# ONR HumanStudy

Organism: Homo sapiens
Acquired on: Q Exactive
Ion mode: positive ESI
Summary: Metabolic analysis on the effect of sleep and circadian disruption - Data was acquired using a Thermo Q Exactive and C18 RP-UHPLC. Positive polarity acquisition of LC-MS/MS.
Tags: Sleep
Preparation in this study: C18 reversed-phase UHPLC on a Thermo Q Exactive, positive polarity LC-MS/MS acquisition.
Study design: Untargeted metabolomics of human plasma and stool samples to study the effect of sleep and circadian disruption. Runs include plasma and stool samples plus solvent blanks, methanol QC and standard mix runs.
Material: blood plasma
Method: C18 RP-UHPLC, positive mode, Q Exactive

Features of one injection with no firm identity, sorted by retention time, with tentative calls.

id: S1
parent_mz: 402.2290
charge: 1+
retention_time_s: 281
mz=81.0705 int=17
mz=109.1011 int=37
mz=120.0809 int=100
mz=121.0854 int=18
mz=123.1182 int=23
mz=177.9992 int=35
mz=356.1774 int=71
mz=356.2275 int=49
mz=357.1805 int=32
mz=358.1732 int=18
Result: Tentative composition C23H32NO5+. This scan alone may not settle the call.

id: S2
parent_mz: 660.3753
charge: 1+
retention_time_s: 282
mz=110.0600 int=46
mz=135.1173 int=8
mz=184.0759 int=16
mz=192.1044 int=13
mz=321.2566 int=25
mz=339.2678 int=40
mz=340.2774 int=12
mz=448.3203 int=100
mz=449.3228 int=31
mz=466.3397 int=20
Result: Assigned ions: 448.3203 C30H42NO2+, 339.2678 C24H35O+, 110.0600 C6H8NO+. Tentative composition C36H54NO10+. Class: Steroids and steroid derivatives.

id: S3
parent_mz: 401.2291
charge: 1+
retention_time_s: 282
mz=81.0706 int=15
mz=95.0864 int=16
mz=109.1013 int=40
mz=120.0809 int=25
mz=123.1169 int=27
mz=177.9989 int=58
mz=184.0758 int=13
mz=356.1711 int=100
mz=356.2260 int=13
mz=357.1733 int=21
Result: Precursor loses C2H7N to 356.1711. Low-mass fragments fit 123.1169 C9H15+, 120.0809 C8H10N+, 109.1013 C8H13+, 95.0864 C7H11+, 81.0706 C6H9+.

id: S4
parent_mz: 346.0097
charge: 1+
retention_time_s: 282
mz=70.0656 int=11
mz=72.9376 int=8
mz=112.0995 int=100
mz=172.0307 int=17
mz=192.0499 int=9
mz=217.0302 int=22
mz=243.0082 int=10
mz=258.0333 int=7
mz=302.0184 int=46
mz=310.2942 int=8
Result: Precursor loses CO2 to 302.0184. Low-mass fragments fit 70.0656 C4H8N+.

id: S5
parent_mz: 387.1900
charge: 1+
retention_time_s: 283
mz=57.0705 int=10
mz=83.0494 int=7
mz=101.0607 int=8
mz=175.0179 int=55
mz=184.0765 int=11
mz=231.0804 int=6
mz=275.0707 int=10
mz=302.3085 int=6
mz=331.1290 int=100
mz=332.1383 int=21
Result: Precursor loses C4H8 to 331.1290. Peaks explained: 331.1290 C15H24O6P+, 101.0607 C5H9O2+, 57.0705 C4H9+. Tentative composition C19H32O6P+.
Ranked candidates for C19H31O6P [M+H]+: CC(C)(C)c1ccc(OP2(=O)OCC(CO)(CO)CO2)c(C(C)(C)C)c1 (in silico) 0.18; something else 0.82

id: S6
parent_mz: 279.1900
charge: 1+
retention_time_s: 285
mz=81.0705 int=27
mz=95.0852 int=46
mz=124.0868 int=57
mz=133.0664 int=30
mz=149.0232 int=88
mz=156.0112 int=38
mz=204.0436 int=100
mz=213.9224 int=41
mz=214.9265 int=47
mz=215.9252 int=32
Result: Low-mass fragments fit 95.0852 C7H11+, 81.0705 C6H9+.

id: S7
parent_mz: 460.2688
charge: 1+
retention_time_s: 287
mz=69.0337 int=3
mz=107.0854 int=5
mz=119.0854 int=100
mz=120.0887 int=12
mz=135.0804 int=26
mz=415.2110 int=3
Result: Low-mass fragments fit 119.0854 C9H11+. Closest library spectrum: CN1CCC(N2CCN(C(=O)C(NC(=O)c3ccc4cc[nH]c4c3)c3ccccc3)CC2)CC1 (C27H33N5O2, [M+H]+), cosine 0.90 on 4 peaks; too weak to name it.

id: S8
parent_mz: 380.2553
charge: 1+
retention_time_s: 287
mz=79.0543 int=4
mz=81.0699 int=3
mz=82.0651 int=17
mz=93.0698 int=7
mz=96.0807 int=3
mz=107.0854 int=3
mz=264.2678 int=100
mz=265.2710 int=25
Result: Peaks explained: 93.0698 C7H9+, 82.0651 C5H8N+. Probably SPBP 18:1;O2, C18H38NO5P, as [M+H]+.

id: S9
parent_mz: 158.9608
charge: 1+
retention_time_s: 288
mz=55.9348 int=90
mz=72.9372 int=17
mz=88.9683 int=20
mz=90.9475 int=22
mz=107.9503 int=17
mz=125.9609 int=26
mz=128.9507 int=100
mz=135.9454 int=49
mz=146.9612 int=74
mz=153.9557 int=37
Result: Reads as inorganic or metal-containing ion.

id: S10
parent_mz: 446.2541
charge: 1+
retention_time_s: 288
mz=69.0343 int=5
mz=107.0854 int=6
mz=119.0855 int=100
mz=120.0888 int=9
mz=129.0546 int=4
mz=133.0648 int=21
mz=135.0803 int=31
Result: Fragments: 135.0803 C9H11O+, 119.0855 C9H11+. Likely formula C25H32O6 ([M+NH4]+, ion C25H36NO6+).
Ranked candidates for C25H32O6 [M+NH4]+: Cc1ccc(C2OC(C(O)CO)C3OC(c4ccc(C)c(C)c4)OC(C)C3O2)cc1C 0.13; Cc1ccc(C2OC3COC(c4ccc(C(C)C)cc4)OC3C(C(O)CO)O2)cc1C 0.09; Cc1ccc(C2OCC3OC(c4ccc(C(C)C)cc4)OC(C(O)CO)C3O2)cc1C 0.05; something else 0.73

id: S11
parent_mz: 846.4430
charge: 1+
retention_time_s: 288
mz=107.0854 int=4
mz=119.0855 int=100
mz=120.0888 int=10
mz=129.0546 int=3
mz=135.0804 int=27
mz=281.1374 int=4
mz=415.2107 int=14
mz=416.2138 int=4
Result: Tentative composition C48H64NO12+. This ion alone may not settle the call.

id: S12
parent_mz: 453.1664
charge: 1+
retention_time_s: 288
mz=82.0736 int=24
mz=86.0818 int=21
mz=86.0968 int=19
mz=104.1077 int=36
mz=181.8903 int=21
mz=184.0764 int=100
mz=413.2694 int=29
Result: Low-mass fragments fit 104.1077 C5H14NO+, 86.0968 C5H12N+.

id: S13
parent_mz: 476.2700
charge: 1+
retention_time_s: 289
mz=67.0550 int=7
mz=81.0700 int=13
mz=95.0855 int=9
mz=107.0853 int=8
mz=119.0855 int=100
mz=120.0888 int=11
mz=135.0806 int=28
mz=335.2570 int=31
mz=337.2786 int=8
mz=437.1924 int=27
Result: Low-mass fragments fit 119.0855 C9H11+, 107.0853 C8H11+, 95.0855 C7H11+, 81.0700 C6H9+, 67.0550 C5H7+.

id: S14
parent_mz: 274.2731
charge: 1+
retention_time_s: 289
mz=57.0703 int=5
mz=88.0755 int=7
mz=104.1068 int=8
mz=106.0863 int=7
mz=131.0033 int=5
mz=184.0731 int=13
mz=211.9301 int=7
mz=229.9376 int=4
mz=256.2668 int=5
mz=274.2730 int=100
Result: Low-mass fragments fit 106.0863 C4H12NO2+, 104.1068 C5H14NO+, 88.0755 C4H10NO+, 57.0703 C4H9+.

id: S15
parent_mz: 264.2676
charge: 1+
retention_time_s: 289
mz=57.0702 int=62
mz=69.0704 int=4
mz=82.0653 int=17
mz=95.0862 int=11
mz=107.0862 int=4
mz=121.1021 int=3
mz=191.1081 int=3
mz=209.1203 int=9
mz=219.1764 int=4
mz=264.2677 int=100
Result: Ion formula C18H34N+; adduct and structure open. This scan alone may not settle the call.
